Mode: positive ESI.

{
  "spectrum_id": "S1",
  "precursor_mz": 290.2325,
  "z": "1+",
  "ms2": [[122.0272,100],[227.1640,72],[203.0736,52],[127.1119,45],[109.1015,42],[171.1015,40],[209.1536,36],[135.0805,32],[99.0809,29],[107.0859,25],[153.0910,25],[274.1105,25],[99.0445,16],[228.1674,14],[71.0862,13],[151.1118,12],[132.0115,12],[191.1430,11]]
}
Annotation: Likely formula C15H28O4 ([M+NH4]+, ion C15H32NO4+). Estimated probability 0.83. RT 169 s.

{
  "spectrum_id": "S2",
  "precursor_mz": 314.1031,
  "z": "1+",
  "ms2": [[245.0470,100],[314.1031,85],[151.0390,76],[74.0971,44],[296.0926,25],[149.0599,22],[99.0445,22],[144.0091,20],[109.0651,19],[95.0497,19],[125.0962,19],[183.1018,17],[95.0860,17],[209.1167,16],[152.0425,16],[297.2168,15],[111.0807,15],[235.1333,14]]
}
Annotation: Mass differences fit H2O to 296.0926. Likely formula C12H21NO5S ([M+Na]+, ion C12H21NNaO5S+). Class: Carboxylic acids and derivatives. Estimated probability 0.90. RT 169 s.

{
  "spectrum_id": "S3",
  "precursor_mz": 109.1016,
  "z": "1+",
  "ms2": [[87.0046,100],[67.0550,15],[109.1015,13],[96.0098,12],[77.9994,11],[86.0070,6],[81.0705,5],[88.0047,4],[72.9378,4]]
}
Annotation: Mass differences fit C3H6 to 67.0550. Ion formula C8H13+; adduct and structure open. This scan alone may not settle the call. Some main peaks are unassigned, so the spectrum may be mixed. RT 170 s.

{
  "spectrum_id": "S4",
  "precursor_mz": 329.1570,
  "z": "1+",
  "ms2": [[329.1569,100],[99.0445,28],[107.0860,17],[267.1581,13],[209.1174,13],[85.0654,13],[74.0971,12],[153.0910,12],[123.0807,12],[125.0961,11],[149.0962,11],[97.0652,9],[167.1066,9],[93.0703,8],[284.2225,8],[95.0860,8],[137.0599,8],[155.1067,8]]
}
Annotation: Small ions: 149.0962 C10H13O+, 125.0961 C8H13O+, 123.0807 C8H11O+, 107.0860 C8H11+, 99.0445 C5H7O2+, 97.0652 C6H9O+, 85.0654 C5H9O+, 74.0971 C4H12N+. RT 173 s.

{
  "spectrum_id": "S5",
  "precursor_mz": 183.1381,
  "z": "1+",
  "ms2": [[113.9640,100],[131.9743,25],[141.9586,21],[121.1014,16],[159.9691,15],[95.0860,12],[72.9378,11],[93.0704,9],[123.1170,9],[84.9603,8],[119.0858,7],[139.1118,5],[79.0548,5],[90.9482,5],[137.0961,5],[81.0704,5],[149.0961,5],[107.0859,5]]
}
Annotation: Likely formula C11H18O2 ([M+H]+, ion C11H19O2+). Some main peaks are unassigned, so the spectrum may be mixed. RT 174 s.

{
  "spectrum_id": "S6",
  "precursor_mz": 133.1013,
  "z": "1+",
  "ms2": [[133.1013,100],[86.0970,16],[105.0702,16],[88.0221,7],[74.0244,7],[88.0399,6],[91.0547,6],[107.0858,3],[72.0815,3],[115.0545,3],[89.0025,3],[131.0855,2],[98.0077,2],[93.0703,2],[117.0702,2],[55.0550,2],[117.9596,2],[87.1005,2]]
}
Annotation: Mass differences fit C2H4 to 105.0702, C3H6 to 91.0547, C6H6 to 55.0550. Small ions: 131.0855 C10H11+, 117.0702 C9H9+, 107.0858 C8H11+, 105.0702 C8H9+, 93.0703 C7H9+, 91.0547 C7H7+. Possible markers: 91.0547 (benzyl or tropylium). RT 175 s.

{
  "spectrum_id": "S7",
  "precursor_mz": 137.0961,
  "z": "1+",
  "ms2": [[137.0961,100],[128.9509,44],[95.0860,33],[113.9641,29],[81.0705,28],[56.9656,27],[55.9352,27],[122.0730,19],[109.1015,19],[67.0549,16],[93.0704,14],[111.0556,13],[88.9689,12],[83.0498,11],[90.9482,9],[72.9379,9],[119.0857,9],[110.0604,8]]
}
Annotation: Mass differences fit H2O to 119.0857, CO to 109.1015, C2H2O to 95.0860. Likely formula C9H12O ([M+H]+, ion C9H13O+). RT 175 s.

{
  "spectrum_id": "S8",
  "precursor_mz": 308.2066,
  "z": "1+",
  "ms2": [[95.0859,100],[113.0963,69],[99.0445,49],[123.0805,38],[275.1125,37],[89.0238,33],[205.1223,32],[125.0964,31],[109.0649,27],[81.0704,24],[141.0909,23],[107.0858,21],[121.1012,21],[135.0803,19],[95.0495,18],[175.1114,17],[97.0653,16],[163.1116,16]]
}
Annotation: Likely formula C14H26O6 ([M+NH4]+, ion C14H30NO6+). Estimated probability 0.79. RT 177 s.

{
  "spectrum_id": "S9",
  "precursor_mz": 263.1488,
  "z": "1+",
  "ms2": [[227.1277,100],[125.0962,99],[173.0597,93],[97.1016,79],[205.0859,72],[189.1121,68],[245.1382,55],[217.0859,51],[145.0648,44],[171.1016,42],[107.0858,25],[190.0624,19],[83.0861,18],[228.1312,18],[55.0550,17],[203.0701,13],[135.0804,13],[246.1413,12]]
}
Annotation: Mass differences fit H2O to 245.1382, 2 H2O to 227.1277, C6H12O6 to 83.0861. A weak lead: MG 9:1;O2, C12H22O6, [M+H]+. Estimated probability 0.68. RT 177 s.

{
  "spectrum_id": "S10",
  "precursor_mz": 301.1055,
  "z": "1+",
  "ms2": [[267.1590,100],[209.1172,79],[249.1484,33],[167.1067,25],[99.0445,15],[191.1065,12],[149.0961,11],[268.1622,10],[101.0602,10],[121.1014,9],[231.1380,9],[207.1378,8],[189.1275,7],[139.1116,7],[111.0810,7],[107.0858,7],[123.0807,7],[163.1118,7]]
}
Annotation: Small ions: 149.0961 C10H13O+, 139.1116 C9H15O+, 123.0807 C8H11O+, 121.1014 C9H13+, 111.0810 C7H11O+, 107.0858 C8H11+, 101.0602 C5H9O2+, 99.0445 C5H7O2+. RT 177 s.

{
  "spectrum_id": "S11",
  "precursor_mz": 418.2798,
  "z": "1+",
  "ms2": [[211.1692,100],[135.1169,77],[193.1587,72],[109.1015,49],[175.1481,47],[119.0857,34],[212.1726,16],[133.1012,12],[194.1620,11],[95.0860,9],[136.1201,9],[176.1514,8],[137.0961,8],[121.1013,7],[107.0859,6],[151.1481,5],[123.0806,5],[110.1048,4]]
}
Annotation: Likely formula C21H36O7 ([M+NH4]+, ion C21H40NO7+). Estimated probability 0.89. RT 179 s.

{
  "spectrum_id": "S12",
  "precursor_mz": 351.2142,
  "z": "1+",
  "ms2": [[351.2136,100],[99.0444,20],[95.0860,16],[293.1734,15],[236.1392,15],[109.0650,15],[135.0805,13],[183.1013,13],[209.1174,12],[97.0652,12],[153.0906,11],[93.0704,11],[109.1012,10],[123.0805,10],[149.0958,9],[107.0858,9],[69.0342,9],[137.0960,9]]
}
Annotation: Tentative composition C18H32NaO5+. This ion alone may not settle the call. Estimated probability 0.64. RT 180 s.

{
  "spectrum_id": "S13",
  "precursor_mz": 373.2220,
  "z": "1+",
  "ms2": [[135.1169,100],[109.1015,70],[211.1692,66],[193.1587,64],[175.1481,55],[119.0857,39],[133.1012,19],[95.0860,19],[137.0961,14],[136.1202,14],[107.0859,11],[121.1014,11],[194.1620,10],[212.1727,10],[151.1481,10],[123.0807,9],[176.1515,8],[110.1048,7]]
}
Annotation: Mass differences fit C6H10O5 to 211.1692, C6H12O6 to 193.1587. Likely formula C19H32O7 ([M+H]+, ion C19H33O7+). Estimated probability 0.98. RT 180 s.
Ranked candidates for C19H32O7 [M+H]+: 12% CC1=CC(=O)CC(C)(C)C1CCC(C)OC1OC(CO)C(O)C(O)C1O | 88% other

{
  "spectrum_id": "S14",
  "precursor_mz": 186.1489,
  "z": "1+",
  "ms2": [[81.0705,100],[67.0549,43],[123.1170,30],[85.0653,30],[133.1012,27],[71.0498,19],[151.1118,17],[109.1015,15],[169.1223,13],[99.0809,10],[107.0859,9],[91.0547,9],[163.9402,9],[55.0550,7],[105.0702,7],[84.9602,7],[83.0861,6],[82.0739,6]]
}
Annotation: Mass differences fit NH3 to 169.1223, H2O + NH3 to 151.1118. Likely formula C10H16O2 ([M+NH4]+, ion C10H20NO2+). Estimated probability 0.80. RT 181 s.

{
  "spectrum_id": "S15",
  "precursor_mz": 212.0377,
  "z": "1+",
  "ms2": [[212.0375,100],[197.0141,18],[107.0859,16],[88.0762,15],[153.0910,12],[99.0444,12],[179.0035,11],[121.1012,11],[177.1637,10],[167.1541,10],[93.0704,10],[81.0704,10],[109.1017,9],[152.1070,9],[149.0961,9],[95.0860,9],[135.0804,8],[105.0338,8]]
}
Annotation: Small ions: 99.0444 C5H7O2+, 93.0704 C7H9+, 81.0704 C6H9+. RT 182 s.

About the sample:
Species: Homo sapiens
Instrument: Q Exactive
Study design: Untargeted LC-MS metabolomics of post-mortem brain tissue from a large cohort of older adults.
Sample metadata: material: brain tissue
Project: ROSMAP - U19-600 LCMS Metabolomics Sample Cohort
Tags: brain
Repository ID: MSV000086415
